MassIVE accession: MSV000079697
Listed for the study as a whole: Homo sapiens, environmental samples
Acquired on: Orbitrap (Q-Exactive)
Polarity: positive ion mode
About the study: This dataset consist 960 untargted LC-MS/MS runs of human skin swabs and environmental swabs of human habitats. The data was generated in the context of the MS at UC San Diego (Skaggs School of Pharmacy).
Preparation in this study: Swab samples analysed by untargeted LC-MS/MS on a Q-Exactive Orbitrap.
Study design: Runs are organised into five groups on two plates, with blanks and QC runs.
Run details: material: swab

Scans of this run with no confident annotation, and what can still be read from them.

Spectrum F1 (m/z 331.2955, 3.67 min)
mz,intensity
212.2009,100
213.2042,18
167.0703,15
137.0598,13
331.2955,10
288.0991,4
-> Ranked ion formulas (unconfirmed): C18H39N2O3+ (score 0.31, explains 74%).

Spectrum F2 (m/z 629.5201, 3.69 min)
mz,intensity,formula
212.2009,100,C13H26NO+
213.2042,15,
89.0602,14,
315.2640,13,C17H35N2O3+
133.0860,8,
-> Best ion formula, uncertain: C34H69N4O6+.
Candidates for C17H35N2O3 [2M+H]+, with the chance of each: carboxymethyl-[3-(decanoylamino)propyl]-dimethylazanium, CCCCCCCCCC(=O)NCCC[N+](C)(C)CC(=O)O: 0.30; CCCCCCCCCC(=O)NCC(C)[N+](C)(C)CC(=O)O: 0.04; other: 0.66

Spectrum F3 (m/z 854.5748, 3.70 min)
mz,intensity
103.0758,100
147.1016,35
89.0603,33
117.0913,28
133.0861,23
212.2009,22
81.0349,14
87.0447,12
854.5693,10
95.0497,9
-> Fragments with one fitting formula: 147.1016 C7H15O3+, 117.0913 C6H13O2+, 103.0758 C5H11O2+, 95.0497 C6H7O+, 89.0603 C4H9O2+, 87.0447 C4H7O2+.

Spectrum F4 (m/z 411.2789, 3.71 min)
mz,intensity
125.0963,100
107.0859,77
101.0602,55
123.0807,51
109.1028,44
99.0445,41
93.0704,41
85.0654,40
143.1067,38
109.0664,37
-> Fragments with one fitting formula: 143.1067 C8H15O2+, 125.0963 C8H13O+, 123.0807 C8H11O+, 107.0859 C8H11+, 101.0602 C5H9O2+, 99.0445 C5H7O2+, 93.0704 C7H9+, 85.0654 C5H9O+.

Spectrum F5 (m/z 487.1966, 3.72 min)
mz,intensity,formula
325.1433,100,C20H21O4+
326.1467,28,
107.0495,25,C7H7O+
133.0649,24,C9H9O+
177.0548,20,C10H9O3+
89.0603,16,C4H9O2+
178.0623,14,C10H10O3+•
153.0546,12,C8H9O3+
191.0702,11,C11H11O3+
147.0806,9,C10H11O+
-> Best ion formula, uncertain: C26H31O9+. A better scan would help confirm this.

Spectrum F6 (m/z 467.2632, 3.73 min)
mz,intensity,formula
89.0603,100,C4H9O2+
103.0758,94,C5H11O2+
467.2665,89,precursor
251.1253,85,
133.0861,56,
121.0399,36,
147.1035,32,
87.0447,25,C4H7O2+
449.2718,24,
125.0978,23,
-> Best ion formula, uncertain: C25H39O8+. A better scan would help confirm this.

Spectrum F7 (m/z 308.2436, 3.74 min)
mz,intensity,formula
157.1224,100,C9H17O2+
99.0809,57,C6H11O+
205.1224,49,
223.1328,43,
115.0757,38,C6H11O2+
99.0445,33,C5H7O2+
291.2156,30,
291.1922,27,
81.0705,24,C6H9+
127.1119,19,C8H15O+
-> Likely formula C15H30O5 ([M+NH4]+, ion C15H34NO5+).

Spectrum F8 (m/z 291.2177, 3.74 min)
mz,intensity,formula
157.1224,100,C9H17O2+
115.0757,63,C6H11O2+
99.0809,62,C6H11O+
81.0705,32,C6H9+
251.1066,20,
117.0913,19,C6H13O2+
97.0653,18,C6H9O+
158.1280,13,
101.0976,10,
107.0860,9,C8H11+
-> Best ion formula, uncertain: C15H31O5+. A better scan would help confirm this.
